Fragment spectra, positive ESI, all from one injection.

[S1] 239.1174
mz 51.037 intensity 3; mz 51.058 intensity 3; mz 66.889 intensity 4; mz 69.070 intensity 5 <C5H9+>; mz 89.060 intensity 13; mz 90.977 intensity 32; mz 93.070 intensity 4 <C7H9+>; mz 100.112 intensity 6; mz 118.065 intensity 7 <C8H8N+>; mz 120.987 intensity 4; mz 123.081 intensity 12 <C8H11O+>; mz 133.086 intensity 5; mz 146.060 intensity 39 <C9H8NO+ loss of C6H7N>; mz 147.068 intensity 26 <C9H9NO+•>; mz 152.838 intensity 5; mz 160.075 intensity 6 <C10H10NO+ loss of C5H5N>; mz 197.071 intensity 5 <C12H9N2O+ loss of C3H6>; mz 198.092 intensity 7 <C13H12NO+ loss of C2H3N>; mz 211.123 intensity 10 <C14H15N2+ loss of CO>; mz 211.223 intensity 5; mz 224.094 intensity 6 <C14H12N2O+•>; mz 239.118 intensity 100 <precursor>
Best ion formula, uncertain: C15H15N2O+. This scan alone may not settle the call. Observed at 361 s.

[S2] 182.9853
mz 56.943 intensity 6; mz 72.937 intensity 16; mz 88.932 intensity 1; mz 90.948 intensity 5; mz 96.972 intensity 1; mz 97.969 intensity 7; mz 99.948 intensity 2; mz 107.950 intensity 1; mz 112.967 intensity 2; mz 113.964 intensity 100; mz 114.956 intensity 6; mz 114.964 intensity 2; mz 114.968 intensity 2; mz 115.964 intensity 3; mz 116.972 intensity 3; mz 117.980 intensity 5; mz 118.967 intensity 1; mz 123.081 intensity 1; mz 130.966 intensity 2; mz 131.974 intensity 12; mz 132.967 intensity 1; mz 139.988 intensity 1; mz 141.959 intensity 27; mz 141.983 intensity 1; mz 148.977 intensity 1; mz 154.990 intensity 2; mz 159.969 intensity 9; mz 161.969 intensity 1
Reads as inorganic or metal-containing ion. Observed at 361 s.

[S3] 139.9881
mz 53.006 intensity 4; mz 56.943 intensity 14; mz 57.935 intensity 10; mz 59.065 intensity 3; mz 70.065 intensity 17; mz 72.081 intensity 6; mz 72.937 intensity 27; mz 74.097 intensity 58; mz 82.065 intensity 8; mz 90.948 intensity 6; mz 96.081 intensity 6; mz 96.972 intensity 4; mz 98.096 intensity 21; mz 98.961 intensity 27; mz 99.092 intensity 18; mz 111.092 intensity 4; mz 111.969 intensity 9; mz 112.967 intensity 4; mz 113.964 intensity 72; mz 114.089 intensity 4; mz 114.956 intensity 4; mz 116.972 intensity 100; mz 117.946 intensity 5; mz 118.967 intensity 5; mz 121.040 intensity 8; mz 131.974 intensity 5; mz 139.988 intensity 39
Reads as inorganic or metal-containing ion. Observed at 366 s.

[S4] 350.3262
mz 51.990 intensity 5; mz 57.070 intensity 49 <C4H9+>; mz 62.060 intensity 18; mz 71.086 intensity 45 <C5H11+>; mz 82.063 intensity 6; mz 85.101 intensity 38 <C6H13+>; mz 89.060 intensity 77; mz 90.977 intensity 11; mz 102.884 intensity 6; mz 107.071 intensity 5 <C4H11O3+>; mz 133.086 intensity 24; mz 141.978 intensity 6; mz 149.812 intensity 6; mz 151.096 intensity 100 <C6H15O4+>; mz 171.075 intensity 8; mz 187.024 intensity 6; mz 190.886 intensity 6; mz 333.301 intensity 14 <C19H41O4+ loss of NH3>
[M+NH4]+ of C19H40O4; a weak lead is 2-[2-(2-tridecoxyethoxy)ethoxy]ethanol, CCCCCCCCCCCCCOCCOCCOCCO or something close to it. Class: Organooxygen compounds. Observed at 367 s.
Ranked candidates for C19H40O4 [M+NH4]+: 2-[2-(2-tridecoxyethoxy)ethoxy]ethanol, CCCCCCCCCCCCCOCCOCCOCCO, p=0.57 | 2-[2-[2-(11-methyldodecoxy)ethoxy]ethoxy]ethanol, CC(C)CCCCCCCCCCOCCOCCOCCO, p=0.07 | not listed, p=0.36

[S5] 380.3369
mz 57.070 intensity 14 <C4H9+>; mz 58.947 intensity 5; mz 71.086 intensity 7 <C5H11+>; mz 89.060 intensity 100; mz 90.977 intensity 12; mz 107.070 intensity 7 <C4H11O3+>; mz 115.962 intensity 6; mz 124.043 intensity 6; mz 133.086 intensity 34; mz 134.089 intensity 6; mz 151.097 intensity 6 <C6H15O4+>; mz 177.112 intensity 9; mz 195.123 intensity 87 <C8H19O5+>; mz 363.310 intensity 7 <C20H43O5+ loss of NH3>
[M+NH4]+ of C20H42O5; a weak lead is 3,6,9,12-Tetraoxatetracosan-1-ol, CCCCCCCCCCCCOCCOCCOCCOCCO or something close to it. Observed at 367 s.
Ranked candidates for C20H42O5 [M+NH4]+: 3,6,9,12-Tetraoxatetracosan-1-ol, CCCCCCCCCCCCOCCOCCOCCOCCO, p=0.69 | 2-[2-[2-(2-dodecan-2-yloxyethoxy)ethoxy]ethoxy]ethanol, CCCCCCCCCCC(C)OCCOCCOCCOCCO, p=0.09 | 2-[2-[2-(2-dodecan-3-yloxyethoxy)ethoxy]ethoxy]ethanol, CCCCCCCCCC(CC)OCCOCCOCCOCCO, p=0.06 | not listed, p=0.16

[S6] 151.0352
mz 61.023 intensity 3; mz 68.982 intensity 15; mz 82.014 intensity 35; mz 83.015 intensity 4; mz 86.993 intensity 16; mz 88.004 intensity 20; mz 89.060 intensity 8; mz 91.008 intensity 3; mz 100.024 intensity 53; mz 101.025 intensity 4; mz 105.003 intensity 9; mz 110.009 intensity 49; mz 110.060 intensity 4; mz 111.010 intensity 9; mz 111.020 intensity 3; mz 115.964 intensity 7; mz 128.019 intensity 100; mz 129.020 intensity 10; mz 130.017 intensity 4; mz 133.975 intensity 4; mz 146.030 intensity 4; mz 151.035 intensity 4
Reads as magnesium adduct ion (MgC5H7N2O2+). Observed at 368 s.

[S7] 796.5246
mz 63.898 intensity 5; mz 84.889 intensity 5; mz 86.097 intensity 27 <C5H12N+>; mz 94.126 intensity 5; mz 139.900 intensity 5; mz 146.981 intensity 7 <C2H5NaO4P+>; mz 152.006 intensity 6; mz 162.956 intensity 17; mz 176.166 intensity 6; mz 184.074 intensity 100; mz 257.993 intensity 6 <C10H6NNaO4P+>; mz 300.894 intensity 6; mz 431.445 intensity 5; mz 473.436 intensity 6 <C32H57O2+>; mz 586.061 intensity 8; mz 717.332 intensity 7; mz 781.625 intensity 7
Best ion formula, uncertain: C45H76NNaO7P+. Another ion of the same compound would help confirm this. Observed at 368 s.

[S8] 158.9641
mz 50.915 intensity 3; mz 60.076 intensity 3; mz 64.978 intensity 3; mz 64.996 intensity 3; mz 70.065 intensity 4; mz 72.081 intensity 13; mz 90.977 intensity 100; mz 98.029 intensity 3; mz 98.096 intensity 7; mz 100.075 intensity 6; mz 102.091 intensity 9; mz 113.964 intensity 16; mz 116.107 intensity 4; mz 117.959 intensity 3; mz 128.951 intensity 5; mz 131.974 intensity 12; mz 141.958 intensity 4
Reads as inorganic or metal-containing ion. This scan alone may not settle the call. Observed at 369 s.

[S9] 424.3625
mz 50.918 intensity 5; mz 55.033 intensity 5; mz 67.046 intensity 6; mz 89.060 intensity 100; mz 90.977 intensity 28; mz 133.086 intensity 47; mz 134.016 intensity 6; mz 151.115 intensity 6; mz 159.048 intensity 6; mz 177.112 intensity 7; mz 190.774 intensity 6; mz 236.232 intensity 8; mz 239.137 intensity 6; mz 239.149 intensity 39 <C10H23O6+>; mz 262.729 intensity 6; mz 280.190 intensity 6; mz 309.724 intensity 7; mz 359.851 intensity 7; mz 393.218 intensity 9; mz 402.956 intensity 7
[M+NH4]+ of C22H46O6; a weak lead is Laureth-5, CCCCCCCCCCCCOCCOCCOCCOCCOCCO or something close to it. Class: Organooxygen compounds. This scan alone may not settle the call. Observed at 373 s.
Ranked candidates for C22H46O6 [M+NH4]+: Laureth-5, CCCCCCCCCCCCOCCOCCOCCOCCOCCO, p=0.22 | CCCCCCCCCCC(C)OCCOCCOCCOCCOCCO, p=0.13 | CCCCCCCCCC(CC)OCCOCCOCCOCCOCCO, p=0.10 | not listed, p=0.55

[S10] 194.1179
mz 58.066 intensity 24 <C3H8N+>; mz 60.045 intensity 5 <C2H6NO+>; mz 73.917 intensity 5; mz 83.930 intensity 10; mz 89.060 intensity 27; mz 93.070 intensity 7 <C7H9+>; mz 107.085 intensity 6 <C8H11+ loss of C3H5NO2>; mz 113.964 intensity 18; mz 125.964 intensity 11; mz 126.972 intensity 7; mz 130.017 intensity 12; mz 131.951 intensity 12; mz 133.086 intensity 9; mz 135.044 intensity 58 <C8H7O2+ loss of C3H9N>; mz 135.117 intensity 39 <C10H15+ loss of CHNO2>; mz 136.048 intensity 6; mz 149.961 intensity 10; mz 151.040 intensity 5; mz 172.977 intensity 7; mz 181.015 intensity 5; mz 194.118 intensity 100 <precursor>
Best ion formula, uncertain: C11H16NO2+. Observed at 375 s.
Ranked candidates: (3-carboxyphenyl)methyl-trimethylazanium, C[N+](C)(C)Cc1cccc(C(=O)O)c1 as [M]+, p=0.30 | (4-carboxyphenyl)methyl-trimethylazanium, C[N+](C)(C)Cc1ccc(C(=O)O)cc1 as [M]+, p=0.17 | 1,3-Benzodioxolylbutanamine, CCC(N)Cc1ccc2c(c1)OCO2 as [M+H]+, p=0.07 | not listed, p=0.46

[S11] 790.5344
mz 57.070 intensity 9 <C4H9+>; mz 67.055 intensity 8 <C5H7+>; mz 69.070 intensity 3; mz 71.086 intensity 8 <C5H11+>; mz 79.054 intensity 7 <C6H7+>; mz 81.070 intensity 12 <C6H9+>; mz 83.086 intensity 3; mz 85.101 intensity 7 <C6H13+>; mz 86.096 intensity 3; mz 91.054 intensity 7 <C7H7+>; mz 93.070 intensity 5 <C7H9+>; mz 95.086 intensity 10 <C7H11+>; mz 97.101 intensity 2; mz 105.070 intensity 4 <C8H9+>; mz 109.101 intensity 6 <C8H13+>; mz 117.070 intensity 3; mz 119.086 intensity 4; mz 120.966 intensity 100; mz 121.101 intensity 2; mz 131.086 intensity 3; mz 133.101 intensity 3; mz 145.998 intensity 5 <C2H6NNaO3P+>; mz 146.982 intensity 3; mz 164.008 intensity 85 <C2H8NNaO4P+>; mz 184.073 intensity 19; mz 203.180 intensity 2; mz 341.305 intensity 5 <C21H41O3+>; mz 650.519 intensity 2
Best ion formula, uncertain: C43H78NNaO8P+. Class: Glycerophospholipids. Observed at 376 s.

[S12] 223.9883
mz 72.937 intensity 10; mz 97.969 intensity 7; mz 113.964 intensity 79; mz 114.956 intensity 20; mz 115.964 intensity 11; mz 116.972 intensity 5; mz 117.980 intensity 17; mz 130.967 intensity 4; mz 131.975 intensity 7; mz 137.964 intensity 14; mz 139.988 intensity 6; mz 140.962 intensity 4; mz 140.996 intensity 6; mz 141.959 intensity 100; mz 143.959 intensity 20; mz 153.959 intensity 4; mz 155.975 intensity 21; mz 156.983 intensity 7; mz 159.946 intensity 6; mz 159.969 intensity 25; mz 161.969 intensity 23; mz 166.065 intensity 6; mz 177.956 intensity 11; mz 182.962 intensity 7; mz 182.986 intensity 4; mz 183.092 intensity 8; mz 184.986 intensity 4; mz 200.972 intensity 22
Reads as inorganic or metal-containing ion. Observed at 376 s.

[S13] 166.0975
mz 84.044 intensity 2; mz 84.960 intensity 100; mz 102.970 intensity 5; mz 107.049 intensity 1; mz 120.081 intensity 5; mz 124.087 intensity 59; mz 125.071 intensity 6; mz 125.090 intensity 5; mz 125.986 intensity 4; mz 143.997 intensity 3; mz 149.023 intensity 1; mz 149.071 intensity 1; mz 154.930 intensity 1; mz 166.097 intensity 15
C8H12N3O+; most likely C8H11N3O as [M+H]+. No structure assigned. Some main peaks are unassigned, so the spectrum may be mixed. Observed at 377 s.

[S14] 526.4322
mz 56.025 intensity 4; mz 59.024 intensity 4; mz 89.060 intensity 100; mz 108.143 intensity 5; mz 133.086 intensity 63; mz 166.822 intensity 6; mz 177.112 intensity 9; mz 247.252 intensity 5; mz 290.687 intensity 5; mz 322.697 intensity 6; mz 327.201 intensity 27 <C14H31O8+>; mz 328.204 intensity 11; mz 348.749 intensity 6; mz 364.073 intensity 5; mz 388.120 intensity 6
C27H60NO8+; most likely C27H56O8 as [M+NH4]+. No structure assigned. Observed at 383 s.
Ranked candidates for C27H56O8 [M+NH4]+: CCCCCCCCCCCCCOCCOCCOCCOCCOCCOCCOCCO, p=0.18 | CCCCCCCCCCCC(C)OCCOCCOCCOCCOCCOCCOCCO (in silico), p=0.06 | not listed, p=0.76

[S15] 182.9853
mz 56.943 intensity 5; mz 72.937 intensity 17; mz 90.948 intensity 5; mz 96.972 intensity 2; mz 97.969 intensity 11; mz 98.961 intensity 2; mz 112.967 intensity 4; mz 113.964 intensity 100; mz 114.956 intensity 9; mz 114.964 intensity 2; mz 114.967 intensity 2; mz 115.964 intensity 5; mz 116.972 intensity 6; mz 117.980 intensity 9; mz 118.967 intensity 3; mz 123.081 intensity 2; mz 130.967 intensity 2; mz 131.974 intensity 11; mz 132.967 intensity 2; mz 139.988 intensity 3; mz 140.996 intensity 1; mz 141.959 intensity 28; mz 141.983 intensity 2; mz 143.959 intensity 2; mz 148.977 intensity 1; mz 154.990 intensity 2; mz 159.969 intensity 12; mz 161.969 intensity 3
Reads as inorganic or metal-containing ion. Observed at 383 s.

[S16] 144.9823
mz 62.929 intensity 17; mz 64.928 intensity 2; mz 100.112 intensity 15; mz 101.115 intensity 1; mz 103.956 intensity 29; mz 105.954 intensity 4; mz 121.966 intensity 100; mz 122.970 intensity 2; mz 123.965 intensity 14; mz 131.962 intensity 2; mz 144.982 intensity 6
Reads as inorganic or metal-containing ion. Observed at 385 s.

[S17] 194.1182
mz 58.066 intensity 25 <C3H8N+>; mz 77.058 intensity 5; mz 83.930 intensity 7; mz 89.060 intensity 43; mz 93.070 intensity 8 <C7H9+>; mz 107.086 intensity 9 <C8H11+ loss of C3H5NO2>; mz 113.964 intensity 11; mz 115.036 intensity 5; mz 125.964 intensity 6; mz 126.972 intensity 5; mz 131.951 intensity 12; mz 133.086 intensity 11; mz 135.044 intensity 55 <C8H7O2+ loss of C3H9N>; mz 135.117 intensity 53 <C10H15+ loss of CHNO2>; mz 149.961 intensity 8; mz 172.978 intensity 10; mz 194.118 intensity 100 <precursor>
Best ion formula, uncertain: C11H16NO2+. Observed at 386 s.
Ranked candidates: (3-carboxyphenyl)methyl-trimethylazanium, C[N+](C)(C)Cc1cccc(C(=O)O)c1 as [M]+, p=0.30 | (4-carboxyphenyl)methyl-trimethylazanium, C[N+](C)(C)Cc1ccc(C(=O)O)cc1 as [M]+, p=0.17 | 1,3-Benzodioxolylbutanamine, CCC(N)Cc1ccc2c(c1)OCO2 as [M+H]+, p=0.07 | not listed, p=0.46

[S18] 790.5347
mz 55.055 intensity 4 <C4H7+>; mz 57.070 intensity 11 <C4H9+>; mz 67.055 intensity 8 <C5H7+>; mz 69.070 intensity 6 <C5H9+>; mz 71.086 intensity 11 <C5H11+>; mz 79.054 intensity 8 <C6H7+>; mz 81.070 intensity 10 <C6H9+>; mz 83.086 intensity 5 <C6H11+>; mz 85.101 intensity 7 <C6H13+>; mz 86.096 intensity 5 <C5H12N+>; mz 91.054 intensity 13 <C7H7+>; mz 93.070 intensity 8 <C7H9+>; mz 95.085 intensity 14 <C7H11+>; mz 97.101 intensity 4; mz 105.070 intensity 6 <C8H9+>; mz 107.085 intensity 4; mz 109.101 intensity 6 <C8H13+>; mz 117.070 intensity 4; mz 119.086 intensity 6 <C9H11+>; mz 120.966 intensity 100; mz 131.086 intensity 4 <C10H11+>; mz 145.101 intensity 3; mz 145.998 intensity 7 <C2H6NNaO3P+>; mz 164.008 intensity 93 <C2H8NNaO4P+>; mz 165.012 intensity 4; mz 184.074 intensity 25; mz 341.305 intensity 7 <C21H41O3+>; mz 649.512 intensity 3
Best ion formula, uncertain: C43H78NNaO8P+. Class: Glycerophospholipids. Observed at 387 s.

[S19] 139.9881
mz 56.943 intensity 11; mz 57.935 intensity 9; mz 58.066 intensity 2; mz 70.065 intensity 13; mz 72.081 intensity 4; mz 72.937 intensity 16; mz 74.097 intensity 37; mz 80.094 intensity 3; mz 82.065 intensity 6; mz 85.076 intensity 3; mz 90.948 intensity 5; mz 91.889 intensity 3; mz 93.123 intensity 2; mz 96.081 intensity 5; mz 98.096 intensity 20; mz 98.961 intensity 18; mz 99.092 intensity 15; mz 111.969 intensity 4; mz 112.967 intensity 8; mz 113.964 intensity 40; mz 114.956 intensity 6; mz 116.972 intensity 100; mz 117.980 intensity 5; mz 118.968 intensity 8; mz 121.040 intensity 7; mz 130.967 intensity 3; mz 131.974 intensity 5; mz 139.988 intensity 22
Reads as inorganic or metal-containing ion. Observed at 387 s.

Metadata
Species: Mus sp.
MS platform: Q Exactive
Material: small intestine lumen contents
Study: Mice GI lumen contents
